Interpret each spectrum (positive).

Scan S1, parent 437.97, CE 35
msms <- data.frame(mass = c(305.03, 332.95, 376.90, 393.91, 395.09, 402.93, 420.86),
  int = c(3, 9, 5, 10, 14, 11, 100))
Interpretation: Reads as inorganic or metal-containing ion. RT = 635 s

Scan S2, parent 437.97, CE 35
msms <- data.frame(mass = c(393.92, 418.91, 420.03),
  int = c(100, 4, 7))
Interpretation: Reads as inorganic or metal-containing ion. This scan alone may not settle the call. RT = 635 s

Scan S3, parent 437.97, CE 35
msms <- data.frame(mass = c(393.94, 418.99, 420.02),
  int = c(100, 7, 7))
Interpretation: Reads as inorganic or metal-containing ion. This scan alone may not settle the call. RT = 637 s

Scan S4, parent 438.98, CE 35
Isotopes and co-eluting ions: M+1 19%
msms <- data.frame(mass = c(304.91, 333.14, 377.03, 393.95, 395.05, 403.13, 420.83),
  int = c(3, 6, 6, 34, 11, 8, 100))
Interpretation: Reads as inorganic or metal-containing ion. This scan alone may not settle the call. RT = 637 s

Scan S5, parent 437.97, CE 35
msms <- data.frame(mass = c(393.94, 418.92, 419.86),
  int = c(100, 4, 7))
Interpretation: Reads as inorganic or metal-containing ion. This scan alone may not settle the call. RT = 639 s

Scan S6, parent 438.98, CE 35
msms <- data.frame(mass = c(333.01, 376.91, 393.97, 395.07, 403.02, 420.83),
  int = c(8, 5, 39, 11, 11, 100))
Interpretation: Reads as inorganic or metal-containing ion. RT = 639 s

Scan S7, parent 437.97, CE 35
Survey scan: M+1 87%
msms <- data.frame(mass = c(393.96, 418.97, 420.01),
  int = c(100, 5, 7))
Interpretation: Reads as inorganic or metal-containing ion. This scan alone may not settle the call. RT = 640 s

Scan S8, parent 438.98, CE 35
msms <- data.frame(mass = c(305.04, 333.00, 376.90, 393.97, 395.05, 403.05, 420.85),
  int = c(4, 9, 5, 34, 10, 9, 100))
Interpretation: Reads as inorganic or metal-containing ion. This scan alone may not settle the call. RT = 641 s

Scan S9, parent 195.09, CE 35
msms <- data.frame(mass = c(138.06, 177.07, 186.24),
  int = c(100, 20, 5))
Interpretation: Tentative composition C8H11N4O2+. RT = 644 s

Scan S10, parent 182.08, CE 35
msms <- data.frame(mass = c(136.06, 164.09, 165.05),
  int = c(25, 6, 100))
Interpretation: The ion is C9H12NO3+. This scan alone may not settle the call. RT = 648 s

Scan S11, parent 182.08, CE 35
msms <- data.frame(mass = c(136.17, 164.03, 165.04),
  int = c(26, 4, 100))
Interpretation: Tentative composition C9H12NO3+. This scan alone may not settle the call. RT = 649 s

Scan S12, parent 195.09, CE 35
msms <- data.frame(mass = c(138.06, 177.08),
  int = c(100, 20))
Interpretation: Tentative composition C8H11N4O2+. This scan alone may not settle the call. RT = 652 s

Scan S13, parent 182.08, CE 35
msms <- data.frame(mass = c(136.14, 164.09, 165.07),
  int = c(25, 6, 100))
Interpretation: Tentative composition C9H12NO3+. This scan alone may not settle the call. RT = 652 s

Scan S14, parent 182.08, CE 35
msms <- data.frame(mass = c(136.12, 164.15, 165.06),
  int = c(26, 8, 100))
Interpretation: The ion is C9H12NO3+. This scan alone may not settle the call. RT = 656 s

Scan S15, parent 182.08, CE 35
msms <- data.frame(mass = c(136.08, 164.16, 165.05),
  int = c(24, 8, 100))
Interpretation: Tentative composition C9H12NO3+. RT = 659 s.
Possible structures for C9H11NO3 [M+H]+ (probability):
- Tyrosine, NC(Cc1ccc(O)cc1)C(=O)O 0.26
- something else 0.74

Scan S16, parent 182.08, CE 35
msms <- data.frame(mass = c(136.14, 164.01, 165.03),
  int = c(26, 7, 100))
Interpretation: Tentative composition C9H12NO3+. This scan alone may not settle the call. RT = 661 s

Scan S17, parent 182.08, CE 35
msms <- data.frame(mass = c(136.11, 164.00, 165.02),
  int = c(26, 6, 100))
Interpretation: Tentative composition C9H12NO3+. This scan alone may not settle the call. RT = 662 s

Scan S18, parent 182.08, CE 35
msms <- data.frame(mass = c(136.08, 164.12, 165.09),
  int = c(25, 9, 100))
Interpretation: The ion is C9H12NO3+. This scan alone may not settle the call. RT = 667 s

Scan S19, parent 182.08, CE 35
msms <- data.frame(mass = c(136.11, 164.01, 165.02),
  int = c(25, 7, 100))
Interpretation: The ion is C9H12NO3+. This scan alone may not settle the call. RT = 669 s

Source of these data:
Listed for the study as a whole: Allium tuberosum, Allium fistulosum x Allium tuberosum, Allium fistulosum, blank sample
Instrument: LTQ-FT (Thermo Fisher Scientific)
Run details: organism: Allium fistulosum x Allium tuberosum; cultivar: Nakamidori; tissue: leaf
Project: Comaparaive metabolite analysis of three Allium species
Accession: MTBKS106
